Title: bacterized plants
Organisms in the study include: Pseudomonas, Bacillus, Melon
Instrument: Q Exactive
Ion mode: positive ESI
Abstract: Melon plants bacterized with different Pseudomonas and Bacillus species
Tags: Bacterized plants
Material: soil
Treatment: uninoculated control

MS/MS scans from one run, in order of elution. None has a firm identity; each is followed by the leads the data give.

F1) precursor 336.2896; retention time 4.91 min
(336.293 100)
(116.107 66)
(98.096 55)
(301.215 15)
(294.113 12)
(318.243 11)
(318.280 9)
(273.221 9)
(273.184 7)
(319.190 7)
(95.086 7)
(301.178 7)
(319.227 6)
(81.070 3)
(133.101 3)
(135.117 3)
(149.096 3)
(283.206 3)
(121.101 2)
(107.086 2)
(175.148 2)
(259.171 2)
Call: Candidate ion formulas, none certain: C21H38NO2+ 0.71. The first would be C21H37NO2 as [M+H]+. Under C21H38NO2+: fragment formulas: 318.280 C21H36NO+, 273.221 C19H29O+, 149.096 C10H13O+, 135.117 C10H15+, 133.101 C10H13+, 116.107 C6H14NO+, 98.096 C6H12N+, 95.086 C7H11+, 81.070 C6H9+. Neutral losses: H2O to 318.280.

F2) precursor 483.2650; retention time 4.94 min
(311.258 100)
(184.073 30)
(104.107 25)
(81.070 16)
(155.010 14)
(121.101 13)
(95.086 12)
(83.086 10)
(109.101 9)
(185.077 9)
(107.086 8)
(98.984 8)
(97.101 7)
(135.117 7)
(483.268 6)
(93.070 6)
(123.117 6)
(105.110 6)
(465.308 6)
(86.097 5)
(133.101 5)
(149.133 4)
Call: By mass alone: 135.117 C10H15+, 123.117 C9H15+, 121.101 C9H13+, 109.101 C8H13+, 107.086 C8H11+, 104.107 C5H14NO+, 97.101 C7H13+, 95.086 C7H11+, 93.070 C7H9+, 83.086 C6H11+, 81.070 C6H9+.

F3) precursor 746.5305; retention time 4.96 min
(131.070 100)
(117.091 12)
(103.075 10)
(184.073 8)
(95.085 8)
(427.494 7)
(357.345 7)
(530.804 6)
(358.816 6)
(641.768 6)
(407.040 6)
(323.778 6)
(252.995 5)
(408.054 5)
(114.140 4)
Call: Best ion formula, uncertain: C36H76NO14+.
Chance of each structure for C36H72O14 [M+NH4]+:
- 0.10 CC(O)COC(C)COC(C)COC(C)COC(C)COC(C)COC(C)COC(C)COC(C)COC(C)COC(C)COC(C)C(=O)O (in silico)
- 0.05 CC(O)COC(C)COC(C)COC(C)COC(C)COC(C)COC(C)COC(C)COC(C)COC(C)COC(C)COCCC(=O)O
- 0.85 other
Peak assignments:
- m/z 131.070 C6H11O3+
- m/z 117.091 C6H13O2+
- m/z 103.075 C5H11O2+
- m/z 95.085 C7H11+

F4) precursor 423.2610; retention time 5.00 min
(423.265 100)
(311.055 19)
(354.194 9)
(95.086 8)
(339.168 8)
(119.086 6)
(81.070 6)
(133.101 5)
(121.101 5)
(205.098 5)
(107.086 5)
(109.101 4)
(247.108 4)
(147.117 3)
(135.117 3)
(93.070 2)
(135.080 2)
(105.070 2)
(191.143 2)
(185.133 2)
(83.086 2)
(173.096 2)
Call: By mass alone: 147.117 C11H15+, 135.117 C10H15+, 133.101 C10H13+, 121.101 C9H13+, 119.086 C9H11+, 109.101 C8H13+, 107.086 C8H11+, 105.070 C8H9+, 95.086 C7H11+, 93.070 C7H9+, 83.086 C6H11+, 81.070 C6H9+.

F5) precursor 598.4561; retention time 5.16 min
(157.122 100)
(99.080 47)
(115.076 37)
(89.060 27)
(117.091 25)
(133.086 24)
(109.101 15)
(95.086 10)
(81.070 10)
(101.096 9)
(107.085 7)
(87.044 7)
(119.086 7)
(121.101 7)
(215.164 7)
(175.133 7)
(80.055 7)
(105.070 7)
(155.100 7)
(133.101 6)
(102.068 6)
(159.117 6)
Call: Likely formula C30H60O10 ([M+NH4]+, ion C30H64NO10+).
Chance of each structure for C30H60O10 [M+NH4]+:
- 0.09 C=CCOCC(C)OCC(C)OCC(C)OCC(C)OCC(C)OCC(C)OCC(C)OCC(C)OCC(C)O (in silico)
- 0.05 1,5,9,13,17,21,25,29,33,37-decaoxacyclotetracontane, C1COCCCOCCCOCCCOCCCOCCCOCCCOCCCOCCCOCCCOC1
- 0.03 C=CCOC(C)COC(C)COC(C)COC(C)COC(C)COC(C)COC(C)COC(C)COC(C)CO (in silico)
- 0.83 other
Peak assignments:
- m/z 215.164 C12H23O3+
- m/z 175.133 C9H19O3+
- m/z 159.117 C12H15+
- m/z 157.122 C9H17O2+
- m/z 133.101 C10H13+
- m/z 133.086 C6H13O3+
- m/z 121.101 C9H13+
- m/z 119.086 C9H11+
- m/z 117.091 C6H13O2+
- m/z 115.076 C6H11O2+
- m/z 109.101 C8H13+
- m/z 107.085 C8H11+
- m/z 105.070 C8H9+
- m/z 101.096 C6H13O+
- m/z 99.080 C6H11O+
- m/z 95.086 C7H11+
- m/z 89.060 C4H9O2+
- m/z 87.044 C4H7O2+
- m/z 81.070 C6H9+

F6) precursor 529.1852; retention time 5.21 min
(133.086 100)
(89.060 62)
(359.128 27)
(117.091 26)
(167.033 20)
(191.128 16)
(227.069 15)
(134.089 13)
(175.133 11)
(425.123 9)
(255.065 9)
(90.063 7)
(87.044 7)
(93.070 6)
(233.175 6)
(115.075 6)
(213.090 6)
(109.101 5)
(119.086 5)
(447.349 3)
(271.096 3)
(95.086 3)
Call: Likely formula C31H28O8 ([M+H]+, ion C31H29O8+). This scan alone may not settle the call.
Peak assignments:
- m/z 425.123 C23H21O8+
- m/z 359.128 C23H19O4+
- m/z 255.065 C15H11O4+
- m/z 227.069 C14H11O3+
- m/z 213.090 C14H13O2+
- m/z 167.033 C8H7O4+
- m/z 119.086 C9H11+
- m/z 117.091 C6H13O2+
- m/z 115.075 C6H11O2+
- m/z 109.101 C8H13+
- m/z 93.070 C7H9+
- m/z 87.044 C4H7O2+

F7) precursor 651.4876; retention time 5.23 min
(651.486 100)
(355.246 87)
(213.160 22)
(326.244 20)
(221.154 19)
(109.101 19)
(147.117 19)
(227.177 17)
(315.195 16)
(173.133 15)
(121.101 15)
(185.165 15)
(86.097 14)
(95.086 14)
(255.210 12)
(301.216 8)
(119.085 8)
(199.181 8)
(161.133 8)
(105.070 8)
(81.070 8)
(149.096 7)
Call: Candidate ion formulas, none certain: C37H68N2O5P+ 0.15. By mass alone: 173.133 C13H17+, 161.133 C12H17+, 147.117 C11H15+, 121.101 C9H13+, 119.085 C9H11+, 109.101 C8H13+, 105.070 C8H9+, 95.086 C7H11+, 86.097 C5H12N+, 81.070 C6H9+.

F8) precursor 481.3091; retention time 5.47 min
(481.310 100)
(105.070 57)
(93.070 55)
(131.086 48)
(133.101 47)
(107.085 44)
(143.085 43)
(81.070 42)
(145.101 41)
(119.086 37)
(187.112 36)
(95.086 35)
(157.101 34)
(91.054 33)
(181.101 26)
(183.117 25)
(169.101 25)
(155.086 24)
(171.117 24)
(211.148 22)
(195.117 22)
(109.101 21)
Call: Candidate ion formulas, none certain: C34H41O2+ 0.39. By mass alone: 171.117 C13H15+, 169.101 C13H13+, 157.101 C12H13+, 155.086 C12H11+, 145.101 C11H13+, 143.085 C11H11+, 133.101 C10H13+, 131.086 C10H11+, 119.086 C9H11+, 109.101 C8H13+, 107.085 C8H11+, 105.070 C8H9+, 95.086 C7H11+, 93.070 C7H9+, 91.054 C7H7+, 81.070 C6H9+.

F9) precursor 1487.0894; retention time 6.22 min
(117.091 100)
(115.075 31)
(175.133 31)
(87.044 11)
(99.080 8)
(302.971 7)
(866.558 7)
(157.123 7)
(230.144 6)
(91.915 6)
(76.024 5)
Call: Likely formula C75H152O26 ([M+NH4]+, ion C75H156NO26+).
Chance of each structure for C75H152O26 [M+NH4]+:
- 0.49 CC(O)COC(C)COC(C)COC(C)COC(C)COC(C)COC(C)COC(C)COC(C)COC(C)COC(C)COC(C)COC(C)COC(C)COC(C)COC(C)COC(C)COC(C)COC(C)COC(C)COC(C)COC(C)COC(C)COC(C)COC(C)CO
- 0.51 other
Peak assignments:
- m/z 175.133 C9H19O3+
- m/z 157.123 C9H17O2+
- m/z 117.091 C6H13O2+
- m/z 115.075 C6H11O2+
- m/z 99.080 C6H11O+
- m/z 87.044 C4H7O2+

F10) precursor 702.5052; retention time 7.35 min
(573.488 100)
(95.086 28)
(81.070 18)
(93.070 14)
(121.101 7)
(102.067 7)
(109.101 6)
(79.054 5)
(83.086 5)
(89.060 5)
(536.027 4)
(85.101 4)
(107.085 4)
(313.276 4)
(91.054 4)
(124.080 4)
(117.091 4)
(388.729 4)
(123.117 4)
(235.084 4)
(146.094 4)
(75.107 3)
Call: [M+NH4]+ of C38H69O8P; a weak lead is CCC=CCC=CCC=CCCCCCCCC(=O)OC(COC(=O)CCCCCCCCCCCCCCC)COP(=O)(O)OC or something close to it. Likely class: Glycerophospholipids.
Chance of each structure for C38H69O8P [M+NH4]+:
- 0.59 CCC=CCC=CCC=CCCCCCCCC(=O)OC(COC(=O)CCCCCCCCCCCCCCC)COP(=O)(O)OC
- 0.04 CCC=CCC=CCC=CCCCCCCCC(=O)OCC(COP(=O)(O)OC)OC(=O)CCCCCCCCCCCCCCC (in silico)
- 0.37 other
Peak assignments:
- m/z 573.488 C37H65O4+
- m/z 121.101 C9H13+
- m/z 109.101 C8H13+
- m/z 107.085 C8H11+
- m/z 95.086 C7H11+
- m/z 93.070 C7H9+
- m/z 91.054 C7H7+
- m/z 85.101 C6H13+
- m/z 83.086 C6H11+
- m/z 81.070 C6H9+
- m/z 79.054 C6H7+
